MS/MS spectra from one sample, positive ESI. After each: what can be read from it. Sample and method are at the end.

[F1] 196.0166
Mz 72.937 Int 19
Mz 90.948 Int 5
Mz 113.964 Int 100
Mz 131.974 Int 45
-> Reads as inorganic or metal-containing ion. Estimated probability 0.80. RT = 7.6 min

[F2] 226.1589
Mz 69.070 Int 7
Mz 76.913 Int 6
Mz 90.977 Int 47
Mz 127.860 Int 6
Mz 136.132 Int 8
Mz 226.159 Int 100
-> Ion formula probably C16H20N+. RT = 7.6 min

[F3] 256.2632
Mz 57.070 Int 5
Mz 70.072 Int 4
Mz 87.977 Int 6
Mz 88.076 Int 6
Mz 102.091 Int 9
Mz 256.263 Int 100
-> Fragment formulas: 102.091 C5H12NO+, 88.076 C4H10NO+, 57.070 C4H9+. Ion C16H34NO+, likely [M+H]+ of C16H33NO; structure open. Estimated probability 0.88. RT = 7.6 min.
Candidates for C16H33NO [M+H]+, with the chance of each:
- 4-Dodecylmorpholine, CCCCCCCCCCCCN1CCOCC1 (0.37)
- Palmitamide, CCCCCCCCCCCCCCCC(N)=O (0.13)
- something else (0.50)

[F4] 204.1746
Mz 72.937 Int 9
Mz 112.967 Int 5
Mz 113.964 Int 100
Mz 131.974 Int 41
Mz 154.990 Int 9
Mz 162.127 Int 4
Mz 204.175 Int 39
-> The ion is C14H22N+. This ion alone may not settle the call. Some main peaks are unassigned, so the spectrum may be mixed. RT = 7.6 min

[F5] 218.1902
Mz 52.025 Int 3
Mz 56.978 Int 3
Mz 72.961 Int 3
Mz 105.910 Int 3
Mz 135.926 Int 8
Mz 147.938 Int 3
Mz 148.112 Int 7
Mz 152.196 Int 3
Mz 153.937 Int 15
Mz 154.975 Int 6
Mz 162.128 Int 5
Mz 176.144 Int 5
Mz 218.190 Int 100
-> Neutral losses: C3H6 to 176.144, C4H8 to 162.128. The ion is C15H24N+. A better scan would help confirm this. RT = 7.6 min

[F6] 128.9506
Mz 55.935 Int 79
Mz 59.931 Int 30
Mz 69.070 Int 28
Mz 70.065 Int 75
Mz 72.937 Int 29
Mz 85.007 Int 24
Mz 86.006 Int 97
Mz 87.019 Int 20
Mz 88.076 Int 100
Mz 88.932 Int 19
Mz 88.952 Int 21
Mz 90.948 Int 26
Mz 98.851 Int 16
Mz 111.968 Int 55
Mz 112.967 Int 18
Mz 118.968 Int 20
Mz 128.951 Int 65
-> Likely iron adduct ion: FeC2H3NO2+. A better scan would help confirm this. Estimated probability 0.95. RT = 7.6 min

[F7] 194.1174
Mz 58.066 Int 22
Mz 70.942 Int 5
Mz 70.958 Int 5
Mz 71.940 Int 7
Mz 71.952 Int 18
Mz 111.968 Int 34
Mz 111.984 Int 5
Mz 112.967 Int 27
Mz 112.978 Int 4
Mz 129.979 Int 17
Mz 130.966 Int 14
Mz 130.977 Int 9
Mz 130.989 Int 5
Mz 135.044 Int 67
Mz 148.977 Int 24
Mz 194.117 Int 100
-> Neutral losses: C3H9N to 135.044. Main product ions: 135.044 C8H7O2+, 58.066 C3H8N+. Ion C11H16NO2+, likely [M]+ of C11H16NO2; structure open. RT = 7.6 min

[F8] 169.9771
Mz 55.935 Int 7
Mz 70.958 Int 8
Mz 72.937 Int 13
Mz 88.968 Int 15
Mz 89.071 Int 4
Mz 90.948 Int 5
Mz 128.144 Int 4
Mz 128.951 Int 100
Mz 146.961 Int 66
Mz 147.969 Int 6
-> Reads as inorganic or metal-containing ion. Estimated probability 0.80. RT = 7.6 min

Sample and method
Source: Rattus
Instrument: Q Exactive
Preparation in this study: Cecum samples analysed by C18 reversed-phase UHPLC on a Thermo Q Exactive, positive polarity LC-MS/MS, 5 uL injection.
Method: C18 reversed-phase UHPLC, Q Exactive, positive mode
Material: cecum
Data set: SEED - Rat Cecum
Tags: SEED, CMI, rat, cecum
